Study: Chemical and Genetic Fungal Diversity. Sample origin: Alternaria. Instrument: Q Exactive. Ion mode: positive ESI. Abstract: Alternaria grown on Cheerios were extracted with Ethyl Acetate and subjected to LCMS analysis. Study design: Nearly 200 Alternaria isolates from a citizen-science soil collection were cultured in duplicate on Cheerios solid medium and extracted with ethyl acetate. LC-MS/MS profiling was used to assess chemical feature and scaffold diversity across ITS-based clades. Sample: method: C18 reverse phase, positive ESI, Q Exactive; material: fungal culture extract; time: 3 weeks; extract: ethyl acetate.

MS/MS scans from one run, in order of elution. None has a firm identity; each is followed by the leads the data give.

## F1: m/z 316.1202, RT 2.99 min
81.0698:10[C6H9+] 86.0599:100[C4H8NO+] 86.0962:43[C5H12N+] 95.0490:16[C6H7O+] 95.0853:10[C7H11+] 102.0912:30[C5H12NO+] 105.0697:9[C8H9+] 116.1067:13[C6H14NO+] 118.0319:18[C4H8NOS+ (C10H14O4 lost)] 119.0490:27[C8H7O+ (C6H15NO4S lost)] 120.0474:16[C4H10NOS+ (C10H12O4 lost)] 121.0282:9[C7H5O2+ (C7H17NO3S lost)] 123.0802:19[C8H11O+ (C6H11NO4S lost)] 123.1166:14[C9H15+ (C5H7NO5S lost)] 130.0319:13[C5H8NOS+ (C9H14O4 lost)] 132.1017:9[C6H14NO2+ (C8H8O3S lost)] 133.0646:9[C9H9O+ (C5H13NO4S lost)] 137.0595:15[C8H9O2+ (C6H13NO3S lost)] 144.0806:24[C10H10N+ (C4H12O5S lost)] 151.0742:10[C9H11O2+ (C5H11NO3S lost)] 157.1331:13 161.0593:16[C10H9O2+ (C4H13NO3S lost)] 179.0700:26[C10H11O3+ (C4H11NO2S lost)] 188.0704:10[C11H10NO2+ (C3H12O3S lost)] 216.1230:8[C10H18NO4+ (C4H4OS lost)] 252.0687:14[C12H14NO3S+ (C2H8O2 lost)] 274.0740:8[C11H16NO5S+ (C3H6 lost)] 298.0729:8
Interpretation: C14H22NO5S+; most likely C14H21NO5S as [M+H]+. No structure assigned.

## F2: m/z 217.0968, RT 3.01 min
72.0443:27[C3H6NO+ (C9H7NO lost)] 85.0646:4[C5H9O+ (C7H4N2O lost)] 93.0698:3 95.0490:2 97.0645:2 100.0391:100[C4H6NO2+ (C8H7N lost)] 101.0423:2 111.0801:4 118.0648:29[C8H8N+ (C4H5NO2 lost)] 121.0645:5[C8H9O+ (C4H4N2O lost)] 130.0648:12[C9H8N+ (C3H5NO2 lost)] 139.0751:9[C8H11O2+ (C4H2N2 lost)] 157.0754:22[C10H9N2+ (C2H4O2 lost)] 158.0596:20[C10H8NO+ (C2H5NO lost)] 159.0640:2 171.0913:6[C11H11N2+ (CH2O2 lost)] 175.0863:59[C10H11N2O+ (C2H2O lost)] 176.0897:3 176.9715:5 177.0543:3 181.0857:4 183.1013:7 189.0542:17 194.9819:3 199.0851:5 200.0702:6[C12H10NO2+ (NH3 lost)] 217.1001:6
Interpretation: [M+H]+ of C12H12N2O2; best candidate, uncertain: N-Acetyl-beta-oxotryptamine, CC(=O)NCC(=O)c1c[nH]c2ccccc12.
Ranked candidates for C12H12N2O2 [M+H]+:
- N-Acetyl-beta-oxotryptamine, CC(=O)NCC(=O)c1c[nH]c2ccccc12 0.69
- N-[(1S)-1-(1H-indol-3-yl)-2-oxoethyl]acetamide, CC(=O)NC(C=O)c1c[nH]c2ccccc12 0.04
- something else 0.27

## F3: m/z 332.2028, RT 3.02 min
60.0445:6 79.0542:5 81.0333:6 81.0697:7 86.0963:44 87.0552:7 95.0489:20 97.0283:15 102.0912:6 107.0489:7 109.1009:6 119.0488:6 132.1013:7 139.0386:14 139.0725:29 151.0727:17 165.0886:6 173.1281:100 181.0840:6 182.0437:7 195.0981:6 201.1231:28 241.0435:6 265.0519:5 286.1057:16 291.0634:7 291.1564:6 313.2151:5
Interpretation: By mass alone: 132.1013 C6H14NO2+, 109.1009 C8H13+, 107.0489 C7H7O+, 102.0912 C5H12NO+, 97.0283 C5H5O2+, 95.0489 C6H7O+, 87.0552 C3H7N2O+, 86.0963 C5H12N+, 81.0697 C6H9+, 81.0333 C5H5O+, 79.0542 C6H7+, 60.0445 C2H6NO+. Commonly read as 86.0963 (leucine or isoleucine immonium), though other structures fit.

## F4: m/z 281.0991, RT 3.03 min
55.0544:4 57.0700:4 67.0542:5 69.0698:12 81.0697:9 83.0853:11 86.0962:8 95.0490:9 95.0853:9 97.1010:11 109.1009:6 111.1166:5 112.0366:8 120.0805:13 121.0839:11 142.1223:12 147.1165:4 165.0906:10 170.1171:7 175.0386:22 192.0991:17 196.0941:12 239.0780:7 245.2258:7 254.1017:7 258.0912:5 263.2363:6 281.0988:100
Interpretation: By mass alone: 120.0805 C8H10N+, 111.1166 C8H15+, 109.1009 C8H13+, 97.1010 C7H13+, 95.0853 C7H11+, 95.0490 C6H7O+, 86.0962 C5H12N+, 83.0853 C6H11+, 81.0697 C6H9+, 69.0698 C5H9+, 67.0542 C5H7+, 57.0700 C4H9+, 55.0544 C4H7+. Commonly read as 120.0805 (phenylalanine immonium), 86.0962 (leucine or isoleucine immonium), though other structures fit.

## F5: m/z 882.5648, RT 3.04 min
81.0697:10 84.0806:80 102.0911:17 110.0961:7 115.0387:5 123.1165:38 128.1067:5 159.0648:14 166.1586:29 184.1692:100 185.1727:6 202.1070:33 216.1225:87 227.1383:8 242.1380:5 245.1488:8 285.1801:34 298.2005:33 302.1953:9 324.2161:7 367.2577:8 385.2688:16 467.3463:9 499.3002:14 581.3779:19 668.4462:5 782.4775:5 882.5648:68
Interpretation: By mass alone: 166.1586 C11H20N+, 159.0648 C7H11O4+, 128.1067 C7H14NO+, 123.1165 C9H15+, 115.0387 C5H7O3+, 110.0961 C7H12N+, 102.0911 C5H12NO+, 84.0806 C5H10N+, 81.0697 C6H9+. Commonly read as 84.0806 (lysine or pipecolate immonium), though other structures fit.

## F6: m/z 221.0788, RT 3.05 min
58.0653:5 69.0698:5[C5H9+ (C5H5NaO4 lost)] 91.0539:5[C7H7+ (C3H7NaO4 lost)] 97.0884:7 105.0697:8[C8H9+ (C2H5NaO4 lost)] 117.0695:4[C9H9+ (CH5NaO4 lost)] 119.0490:7[C8H7O+ (C2H7NaO3 lost)] 119.0852:4[C9H11+ (CH3NaO4 lost)] 131.0490:5[C9H7O+ (CH7NaO3 lost)] 132.0522:10 133.0645:10[C9H9O+ (CH5NaO3 lost)] 135.0802:8[C9H11O+ (CH3NaO3 lost)] 145.0642:4[C10H9O+ (H5NaO3 lost)] 151.0747:7[C9H11O2+ (CH3NaO2 lost)] 161.0592:16[C10H9O2+ (H5NaO2 lost)] 161.0954:4 162.0907:5 163.0750:6[C10H11O2+ (H3NaO2 lost)] 174.0994:16 175.0749:10 178.1220:6 179.0696:13[C10H11O3+ (H3NaO lost)] 180.1012:11 181.0852:5[C10H13O3+ (HNaO lost)] 193.0848:6 203.0695:9 203.1043:4 221.0783:100[C10H14NaO4+ precursor]
Interpretation: Best ion formula, uncertain: C10H14NaO4+. This scan alone may not settle the call.

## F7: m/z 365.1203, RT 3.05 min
69.0334:8[C4H5O+] 72.0806:8 97.0282:100[C5H5O2+] 121.0281:6[C7H5O2+] 135.0073:30 135.0437:8[C8H7O2+] 149.0230:5[C8H5O3+] 151.0387:8[C8H7O3+] 165.0542:7[C9H9O3+] 171.1487:5 177.0542:62[C10H9O3+ (C8H12O5 lost)] 189.0542:10[C11H9O3+ (C7H12O5 lost)] 191.0335:11[C10H7O4+ (C8H14O4 lost)] 191.0698:9[C11H11O3+ (C7H10O5 lost)] 195.0648:74[C10H11O4+ (C8H10O4 lost)] 196.0683:4 205.0490:12[C11H9O4+ (C7H12O4 lost)] 206.0568:8 207.0647:15[C11H11O4+ (C7H10O4 lost)] 218.0806:21 233.0803:20[C13H13O4+ (C5H8O4 lost)] 251.0907:19[C13H15O5+ (C5H6O3 lost)] 277.1062:5[C15H17O5+ (C3H4O3 lost)] 285.0751:5[C16H13O5+ (C2H8O3 lost)] 311.0905:4[C18H15O5+ (3 H2O lost)] 329.1013:8[C18H17O6+ (2 H2O lost)] 347.1110:20[C18H19O7+ (H2O lost)] 365.1216:44[C18H21O8+ precursor]
Interpretation: C18H21O8+; most likely C18H20O8 as [M+H]+. No structure assigned.

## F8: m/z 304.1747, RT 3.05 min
69.0335:4 86.0963:3 113.0595:100[C6H9O2+ (piece *CCOC(=O)C(=C)C)] 114.0626:3 121.0281:3 121.0645:2 151.0386:9[C8H7O3+ (C6H19NO3 lost)] 165.0561:2 165.0880:50 166.0923:5 191.0698:3 195.0985:35 196.1022:5 203.0700:3
Interpretation: Likely C=C(C)C(=O)OCCOCCOCCOC(=O)C(=C)C (C14H22O6, [M+NH4]+).
Ranked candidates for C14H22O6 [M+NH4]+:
- C=C(C)C(=O)OCCOCCOCCOC(=O)C(=C)C 0.73
- something else 0.27
